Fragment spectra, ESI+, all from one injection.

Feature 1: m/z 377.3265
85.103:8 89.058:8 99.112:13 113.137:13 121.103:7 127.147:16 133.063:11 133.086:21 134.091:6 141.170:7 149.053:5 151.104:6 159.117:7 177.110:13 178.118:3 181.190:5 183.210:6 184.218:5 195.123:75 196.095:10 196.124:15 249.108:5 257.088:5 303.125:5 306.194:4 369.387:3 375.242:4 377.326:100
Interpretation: Likely formula C21H44O5 ([M+H]+, ion C21H45O5+). (p = 0.81). Eluted at 6.7 min.
Peak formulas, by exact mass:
127.147 C9H19+
159.117 C12H15+
183.210 C13H27+ loss of C8H18O5
195.123 C8H19O5+ loss of C13H26
377.326 C21H45O5+ (precursor)
Candidates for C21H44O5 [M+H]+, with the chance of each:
2-[2-[2-(2-tridecoxyethoxy)ethoxy]ethoxy]ethanol, CCCCCCCCCCCCCOCCOCCOCCOCCO, p=38%
1-[2-[2-[2-(2-pentoxyethoxy)ethoxy]ethoxy]ethoxy]octane, CCCCCCCCOCCOCCOCCOCCOCCCCC, p=8%
1-[2-[2-[2-(2-hexoxyethoxy)ethoxy]ethoxy]ethoxy]heptane, CCCCCCCOCCOCCOCCOCCOCCCCCC, p=8%
2-[2-[2-(2-tridecan-6-yloxyethoxy)ethoxy]ethoxy]ethanol, CCCCCCCC(CCCCC)OCCOCCOCCOCCO, p=4%
2-[2-[2-(2-tridecan-7-yloxyethoxy)ethoxy]ethoxy]ethanol, CCCCCCC(CCCCCC)OCCOCCOCCOCCO, p=3%
not listed, p=39%

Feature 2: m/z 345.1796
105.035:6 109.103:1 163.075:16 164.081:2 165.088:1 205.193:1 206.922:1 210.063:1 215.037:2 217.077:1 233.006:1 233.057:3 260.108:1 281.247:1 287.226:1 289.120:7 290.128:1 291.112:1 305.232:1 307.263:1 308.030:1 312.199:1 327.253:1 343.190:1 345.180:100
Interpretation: Tentative composition C19H25N2O4+. A better scan would help confirm this. (p = 0.80). Eluted at 5.8 min.
Peak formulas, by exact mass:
105.035 C7H5O+
163.075 C10H11O2+ loss of C9H14N2O2
233.057 C11H9N2O4+ loss of C8H16
289.120 C15H17N2O4+ loss of C4H8
345.180 C19H25N2O4+ (precursor)

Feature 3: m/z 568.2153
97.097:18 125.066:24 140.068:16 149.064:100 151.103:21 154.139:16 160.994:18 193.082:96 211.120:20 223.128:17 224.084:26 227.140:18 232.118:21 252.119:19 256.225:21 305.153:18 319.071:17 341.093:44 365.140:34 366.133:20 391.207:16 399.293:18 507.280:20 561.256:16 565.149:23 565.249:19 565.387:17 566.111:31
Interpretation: Ion formula C30H34NO10+; adduct and structure open. A better scan would help confirm this. Eluted at 6.1 min.

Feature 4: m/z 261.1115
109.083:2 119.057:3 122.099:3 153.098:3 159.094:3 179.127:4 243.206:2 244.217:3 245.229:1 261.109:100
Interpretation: Ion formula C13H18NaO4+; adduct and structure open. This ion alone may not settle the call. Eluted at 6.4 min.

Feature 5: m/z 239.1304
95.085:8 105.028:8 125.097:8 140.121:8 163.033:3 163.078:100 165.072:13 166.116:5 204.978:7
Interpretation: Tentative formulas, best first: C10H23O4S+ (70% of fragment height). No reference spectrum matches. Eluted at 5.9 min.

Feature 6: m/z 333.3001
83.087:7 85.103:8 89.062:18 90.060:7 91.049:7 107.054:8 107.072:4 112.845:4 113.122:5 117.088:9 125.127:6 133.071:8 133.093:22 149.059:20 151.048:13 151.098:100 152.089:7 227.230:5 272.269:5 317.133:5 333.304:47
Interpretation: Tentative composition C19H41O4+. Class: Organooxygen compounds. (p = 0.64). Eluted at 6.8 min.
Peak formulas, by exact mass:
83.087 C6H11+
85.103 C6H13+
151.098 C6H15O4+ loss of C13H26
333.304 C19H41O4+ (precursor)
Candidates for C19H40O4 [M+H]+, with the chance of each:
2-[2-(2-tridecoxyethoxy)ethoxy]ethanol, CCCCCCCCCCCCCOCCOCCOCCO, p=44%
not listed, p=56%

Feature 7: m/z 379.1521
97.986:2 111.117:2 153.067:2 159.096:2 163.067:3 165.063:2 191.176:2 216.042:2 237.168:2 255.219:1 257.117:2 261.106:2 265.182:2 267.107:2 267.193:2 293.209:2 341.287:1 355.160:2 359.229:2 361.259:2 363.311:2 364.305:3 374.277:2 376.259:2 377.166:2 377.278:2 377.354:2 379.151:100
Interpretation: Tentative composition C21H24NaO5+. This ion alone may not settle the call. Eluted at 6.4 min.

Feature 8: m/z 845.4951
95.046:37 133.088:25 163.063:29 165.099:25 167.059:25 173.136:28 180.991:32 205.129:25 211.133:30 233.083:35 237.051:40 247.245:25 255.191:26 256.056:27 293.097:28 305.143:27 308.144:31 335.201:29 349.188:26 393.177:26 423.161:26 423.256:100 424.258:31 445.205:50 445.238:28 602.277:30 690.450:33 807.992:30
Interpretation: Tentative composition C40H79O14P2+. This ion alone may not settle the call. (p = 0.59). Eluted at 6.8 min.
Peak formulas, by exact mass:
133.088 C6H13O3+
180.991 C4H6O6P+
211.133 C12H19O3+
233.083 C13H13O4+
237.051 C8H14O6P+

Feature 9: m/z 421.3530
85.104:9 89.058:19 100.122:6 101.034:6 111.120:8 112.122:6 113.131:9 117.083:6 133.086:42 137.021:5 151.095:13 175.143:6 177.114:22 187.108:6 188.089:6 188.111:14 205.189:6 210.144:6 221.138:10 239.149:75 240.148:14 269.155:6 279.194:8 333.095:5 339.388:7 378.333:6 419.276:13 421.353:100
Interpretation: Likely formula C23H48O6 ([M+H]+, ion C23H49O6+). Class: Organooxygen compounds. (p = 0.81). Eluted at 6.6 min.
Peak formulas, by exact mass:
113.131 C8H17+
151.095 C6H15O4+
239.149 C10H23O6+ loss of C13H26
421.353 C23H49O6+ (precursor)
Candidates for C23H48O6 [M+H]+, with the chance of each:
2-[2-[2-[2-(2-tridecoxyethoxy)ethoxy]ethoxy]ethoxy]ethanol, CCCCCCCCCCCCCOCCOCCOCCOCCOCCO, p=37%
CCCCCCCOCCOCCOCCOCCOCCOCCCCCC, p=10%
CCCCCCCCOCCOCCOCCOCCOCCOCCCCC, p=5%
CCCCCCCC(CCCCC)OCCOCCOCCOCCOCCO, p=5%
CCCCCCCCC(CCCC)OCCOCCOCCOCCOCCO, p=3%
not listed, p=40%

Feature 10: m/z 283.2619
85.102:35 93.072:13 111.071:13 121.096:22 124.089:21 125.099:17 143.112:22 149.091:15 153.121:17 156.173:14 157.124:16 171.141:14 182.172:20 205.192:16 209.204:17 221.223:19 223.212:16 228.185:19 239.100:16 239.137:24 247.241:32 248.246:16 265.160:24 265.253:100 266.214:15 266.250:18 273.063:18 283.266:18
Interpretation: Ion formula C18H35O2+; adduct and structure open. Some main peaks are unassigned, so the spectrum may be mixed. Eluted at 6.5 min.

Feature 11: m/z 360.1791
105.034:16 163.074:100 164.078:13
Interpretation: Tentatively Di(propylene glycol) dibenzoate, CC(COCC(C)OC(=O)c1ccccc1)OC(=O)c1ccccc1 (C20H22O5, [M+NH4]+). Class: Benzene and substituted derivatives. (p = 0.63). Eluted at 6.1 min.
Peak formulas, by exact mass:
105.034 C7H5O+
163.074 C10H11O2+ loss of C10H15NO3
Candidates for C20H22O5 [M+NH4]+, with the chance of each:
Di(propylene glycol) dibenzoate, CC(COCC(C)OC(=O)c1ccccc1)OC(=O)c1ccccc1, p=63%
2-(2-benzoyloxypropoxy)propyl benzoate, CC(COC(=O)c1ccccc1)OCC(C)OC(=O)c1ccccc1, p=14%
2-(1-benzoyloxypropan-2-yloxy)propyl benzoate, CC(COC(=O)c1ccccc1)OC(C)COC(=O)c1ccccc1, p=6%
3-(3-benzoyloxypropoxy)propyl benzoate, O=C(OCCCOCCCOC(=O)c1ccccc1)c1ccccc1, p=4%
not listed, p=13%

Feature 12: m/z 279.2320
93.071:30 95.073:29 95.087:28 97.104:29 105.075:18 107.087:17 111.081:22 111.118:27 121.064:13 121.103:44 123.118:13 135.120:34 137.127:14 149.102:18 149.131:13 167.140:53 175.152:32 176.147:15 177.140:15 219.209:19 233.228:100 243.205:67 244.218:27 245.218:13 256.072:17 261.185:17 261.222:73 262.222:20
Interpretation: Neutral losses: H2O to 261.222, CH2O2 to 233.228. Small ions: 123.118 C9H15+, 121.103 C9H13+, 111.118 C8H15+, 107.087 C8H11+, 95.087 C7H11+, 93.071 C7H9+. No confident formula. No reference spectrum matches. Eluted at 6.5 min.

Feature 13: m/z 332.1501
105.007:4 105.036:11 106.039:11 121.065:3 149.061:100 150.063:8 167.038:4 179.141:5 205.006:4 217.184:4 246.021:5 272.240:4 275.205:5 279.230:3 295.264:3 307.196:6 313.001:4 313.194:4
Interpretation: C18H18O5, seen as [M+NH4]+; assigned to Diethylene glycol dibenzoate, O=C(OCCOCCOC(=O)c1ccccc1)c1ccccc1. Class: Benzene and substituted derivatives. A better scan would help confirm this. (p = 0.90). Eluted at 5.9 min.
Peak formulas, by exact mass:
149.061 C9H9O2+ (*CCOC(=O)c1ccccc1)
179.141 C12H19O+ loss of C6H3NO4
Candidates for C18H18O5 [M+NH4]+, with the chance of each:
Diethylene glycol dibenzoate, O=C(OCCOCCOC(=O)c1ccccc1)c1ccccc1, p=90%
not listed, p=10%

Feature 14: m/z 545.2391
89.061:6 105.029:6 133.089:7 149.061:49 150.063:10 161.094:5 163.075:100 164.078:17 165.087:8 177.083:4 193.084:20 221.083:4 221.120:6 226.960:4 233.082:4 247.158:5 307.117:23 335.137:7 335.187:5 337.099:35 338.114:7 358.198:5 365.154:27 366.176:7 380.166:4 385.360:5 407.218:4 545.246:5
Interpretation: Tentative composition C29H37O10+. This ion alone may not settle the call. (p = 0.73). Eluted at 6.3 min.
Peak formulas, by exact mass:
89.061 C4H9O2+
149.061 C9H9O2+
163.075 C10H11O2+
221.083 C12H13O4+
307.117 C16H19O6+
335.137 C14H23O9+
335.187 C19H27O5+
365.154 C26H21O2+ loss of C3H16O8
407.218 C26H31O4+ loss of C3H6O6

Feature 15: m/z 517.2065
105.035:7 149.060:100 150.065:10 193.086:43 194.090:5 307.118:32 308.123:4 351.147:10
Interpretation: Tentative composition C27H33O10+. Class: Benzene and substituted derivatives. A better scan would help confirm this. (p = 0.87). Eluted at 5.8 min.
Peak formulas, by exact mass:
105.035 C7H5O+
149.060 C9H9O2+
193.086 C11H13O3+
307.118 C16H19O6+
351.147 C18H23O7+ loss of C9H10O3
Candidates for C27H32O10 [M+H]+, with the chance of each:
O=C(CCCC(=O)OCCOCCOC(=O)c1ccccc1)OCCOCCOC(=O)c1ccccc1 (in silico), p=12%
CC(C)(C(=O)OCCOCCOC(=O)c1ccccc1)C(=O)OCCOCCOC(=O)c1ccccc1 (in silico), p=3%
not listed, p=85%

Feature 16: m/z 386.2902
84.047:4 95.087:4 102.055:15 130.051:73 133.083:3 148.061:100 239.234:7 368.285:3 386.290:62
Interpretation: Likely N-Palmitoyl glutamic acid, CCCCCCCCCCCCCCCC(=O)NC(CCC(=O)O)C(=O)O or a close isomer (C21H39NO5, [M+H]+). (p = 0.88). Eluted at 6.4 min.
Peak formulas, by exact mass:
95.087 C7H11+
102.055 C4H8NO2+
130.051 C5H8NO3+
148.061 C5H10NO4+
386.290 C21H40NO5+ (precursor)
Candidates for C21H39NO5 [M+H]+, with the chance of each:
N-Palmitoyl glutamic acid, CCCCCCCCCCCCCCCC(=O)NC(CCC(=O)O)C(=O)O, p=88%
not listed, p=12%

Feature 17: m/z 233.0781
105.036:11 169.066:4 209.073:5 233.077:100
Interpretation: Ion formula C11H14NaO4+; adduct and structure open. This ion alone may not settle the call. Eluted at 6.3 min.

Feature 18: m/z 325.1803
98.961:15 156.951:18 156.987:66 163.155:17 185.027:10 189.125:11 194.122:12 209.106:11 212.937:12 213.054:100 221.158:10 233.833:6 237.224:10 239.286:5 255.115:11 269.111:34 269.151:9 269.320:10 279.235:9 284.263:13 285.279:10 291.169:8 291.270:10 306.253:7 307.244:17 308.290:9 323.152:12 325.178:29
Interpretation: Tentative composition C14H30O6P+. A better scan would help confirm this. Some main peaks are unassigned, so the spectrum may be mixed. Eluted at 5.9 min.

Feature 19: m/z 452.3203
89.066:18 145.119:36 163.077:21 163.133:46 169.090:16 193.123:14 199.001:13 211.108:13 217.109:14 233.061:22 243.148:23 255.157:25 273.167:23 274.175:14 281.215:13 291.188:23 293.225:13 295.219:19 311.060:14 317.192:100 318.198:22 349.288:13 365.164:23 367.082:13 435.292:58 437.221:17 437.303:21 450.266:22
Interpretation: Tentative composition C22H46NO8+. This ion alone may not settle the call. Some main peaks are unassigned, so the spectrum may be mixed. Eluted at 6.0 min.

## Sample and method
Organism: Homo sapiens
Acquired on: maXis
Sample: clinical group: deceased; treatment: decomposition of donor body outdoors; extract: 80% methanol; material: skin swab; method: reverse phase C18, positive ESI, maXis II
Title: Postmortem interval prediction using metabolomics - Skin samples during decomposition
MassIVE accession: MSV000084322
